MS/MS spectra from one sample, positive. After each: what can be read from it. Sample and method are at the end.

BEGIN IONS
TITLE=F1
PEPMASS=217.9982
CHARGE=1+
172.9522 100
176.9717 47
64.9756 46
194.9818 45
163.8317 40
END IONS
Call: Likely inorganic or metal-containing ion. (p = 0.65). It comes off at 10.1 min. Collision energy 40.

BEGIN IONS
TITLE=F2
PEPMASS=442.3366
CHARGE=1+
59.0494 100 C3H7O+
117.0911 15 C6H13O2+
386.6530 5
412.3612 4
245.9550 4
57.0335 4
66.9247 3
END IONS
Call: [M+NH4]+ of C21H44O8, probably PPG (7), CC(O)COC(C)COC(C)COC(C)COC(C)COC(C)COC(C)CO. Class: Organooxygen compounds. (p = 0.82). It comes off at 9.9 min. Collision energy 40.
Structure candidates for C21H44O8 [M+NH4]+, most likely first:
PPG (7), CC(O)COC(C)COC(C)COC(C)COC(C)COC(C)COC(C)CO: 0.82
CC(O)COCC(C)OCC(C)OCC(C)OCC(C)OCC(C)OCC(C)O: 0.03
not listed: 0.15

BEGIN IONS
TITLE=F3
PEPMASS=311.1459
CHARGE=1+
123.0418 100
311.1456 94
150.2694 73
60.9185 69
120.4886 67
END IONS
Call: Ion formula probably C14H24NaO6+. A better scan would help confirm this. Some main peaks are unassigned, so the spectrum may be mixed. It comes off at 10.2 min. Collision energy 40.

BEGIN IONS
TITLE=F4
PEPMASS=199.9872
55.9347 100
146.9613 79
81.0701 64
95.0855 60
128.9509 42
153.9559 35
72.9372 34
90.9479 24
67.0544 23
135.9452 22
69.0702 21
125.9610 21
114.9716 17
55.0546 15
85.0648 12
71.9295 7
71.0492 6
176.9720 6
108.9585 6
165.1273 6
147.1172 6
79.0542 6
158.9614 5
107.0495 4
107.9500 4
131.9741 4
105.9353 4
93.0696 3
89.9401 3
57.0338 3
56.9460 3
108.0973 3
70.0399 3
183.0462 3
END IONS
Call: Probably not a sample metabolite as such: iron adduct ion, FeC5H8N2O3+. (p = 0.97). It comes off at 10.0 min. Collision energy 40.

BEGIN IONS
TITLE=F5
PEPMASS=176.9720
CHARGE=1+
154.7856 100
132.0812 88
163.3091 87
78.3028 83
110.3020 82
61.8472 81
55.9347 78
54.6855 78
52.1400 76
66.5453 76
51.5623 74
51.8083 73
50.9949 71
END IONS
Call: Likely inorganic or metal-containing ion. A better scan would help confirm this. (p = 0.77). It comes off at 9.9 min. Collision energy 40.

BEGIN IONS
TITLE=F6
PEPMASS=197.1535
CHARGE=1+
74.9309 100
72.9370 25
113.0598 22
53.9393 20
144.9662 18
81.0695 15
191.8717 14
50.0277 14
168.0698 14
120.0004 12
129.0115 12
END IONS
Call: Ion formula probably C12H21O2+. A better scan would help confirm this. Some main peaks are unassigned, so the spectrum may be mixed. It comes off at 10.0 min. Collision energy 40.

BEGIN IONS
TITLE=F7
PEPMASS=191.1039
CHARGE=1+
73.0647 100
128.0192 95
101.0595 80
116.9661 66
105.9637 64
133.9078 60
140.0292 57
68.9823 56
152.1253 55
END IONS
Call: Ion formula C10H16NaO2+; adduct and structure open. Another ion of the same compound would help confirm this. Some main peaks are unassigned, so the spectrum may be mixed. It comes off at 10.1 min. Collision energy 40.

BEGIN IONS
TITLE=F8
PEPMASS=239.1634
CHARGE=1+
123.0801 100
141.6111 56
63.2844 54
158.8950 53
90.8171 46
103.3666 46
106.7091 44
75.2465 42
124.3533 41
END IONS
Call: Ion formula probably C14H23O3+. A better scan would help confirm this. Some main peaks are unassigned, so the spectrum may be mixed. It comes off at 10.0 min. Collision energy 40.

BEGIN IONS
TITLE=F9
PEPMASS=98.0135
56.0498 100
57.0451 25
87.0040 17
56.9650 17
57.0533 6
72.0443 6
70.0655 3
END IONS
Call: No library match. Formula: undetermined. The spectrum may be mixed. It comes off at 10.1 min. Collision energy 40.

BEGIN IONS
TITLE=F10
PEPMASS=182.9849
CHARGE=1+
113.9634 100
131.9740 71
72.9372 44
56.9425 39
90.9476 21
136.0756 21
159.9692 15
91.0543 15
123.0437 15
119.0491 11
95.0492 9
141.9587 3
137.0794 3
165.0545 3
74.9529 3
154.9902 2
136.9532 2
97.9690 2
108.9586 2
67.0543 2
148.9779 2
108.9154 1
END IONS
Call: Likely inorganic or metal-containing ion. A better scan would help confirm this. (p = 0.78). It comes off at 10.0 min. Collision energy 40.

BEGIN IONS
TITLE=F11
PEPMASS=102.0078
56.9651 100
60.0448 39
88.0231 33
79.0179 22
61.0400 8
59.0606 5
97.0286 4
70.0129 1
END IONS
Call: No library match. Formula: undetermined. The spectrum may be mixed. It comes off at 10.1 min. Collision energy 40.

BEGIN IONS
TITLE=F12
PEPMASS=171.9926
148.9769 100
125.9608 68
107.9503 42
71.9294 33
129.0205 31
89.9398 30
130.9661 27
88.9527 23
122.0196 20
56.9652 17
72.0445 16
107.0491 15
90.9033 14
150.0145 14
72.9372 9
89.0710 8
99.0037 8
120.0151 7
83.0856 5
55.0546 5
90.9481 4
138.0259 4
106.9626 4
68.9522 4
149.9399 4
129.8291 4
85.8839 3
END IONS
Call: Likely inorganic or metal-containing ion. (p = 0.80). It comes off at 10.0 min. Collision energy 40.

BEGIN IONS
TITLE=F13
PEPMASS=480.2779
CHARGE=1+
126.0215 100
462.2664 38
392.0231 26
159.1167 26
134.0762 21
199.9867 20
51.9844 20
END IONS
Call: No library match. Formula candidates: C26H42NO5S+ (65% of fragment height). It comes off at 10.0 min. Collision energy 40.

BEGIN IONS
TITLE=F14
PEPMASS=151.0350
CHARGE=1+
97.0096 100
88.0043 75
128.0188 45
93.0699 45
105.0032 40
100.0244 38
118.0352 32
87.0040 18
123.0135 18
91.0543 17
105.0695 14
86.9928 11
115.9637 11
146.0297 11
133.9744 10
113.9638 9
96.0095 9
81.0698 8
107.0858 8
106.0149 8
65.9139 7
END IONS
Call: Probably not a sample metabolite as such: magnesium adduct ion, MgC5H7N2O2+. A better scan would help confirm this. (p = 0.70). It comes off at 10.1 min. Collision energy 40.

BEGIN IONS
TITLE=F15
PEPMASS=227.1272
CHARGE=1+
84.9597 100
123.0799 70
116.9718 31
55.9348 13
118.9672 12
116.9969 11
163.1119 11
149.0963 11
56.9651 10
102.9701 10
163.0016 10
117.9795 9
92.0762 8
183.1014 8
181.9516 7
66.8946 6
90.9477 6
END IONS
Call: Ion formula C12H19O4+; adduct and structure open. A better scan would help confirm this. Some main peaks are unassigned, so the spectrum may be mixed. It comes off at 9.9 min. Collision energy 40.

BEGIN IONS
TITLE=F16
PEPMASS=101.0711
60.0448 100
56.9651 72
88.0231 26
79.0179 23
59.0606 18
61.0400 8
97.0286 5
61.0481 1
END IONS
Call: Ion formula probably C4H9N2O+. A better scan would help confirm this. Some main peaks are unassigned, so the spectrum may be mixed. It comes off at 10.0 min. Collision energy 40.

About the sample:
Sample origin: Canis lupus familiaris
Acquired on: Thermo Q Exactive Orbitrap
Material: serum
Run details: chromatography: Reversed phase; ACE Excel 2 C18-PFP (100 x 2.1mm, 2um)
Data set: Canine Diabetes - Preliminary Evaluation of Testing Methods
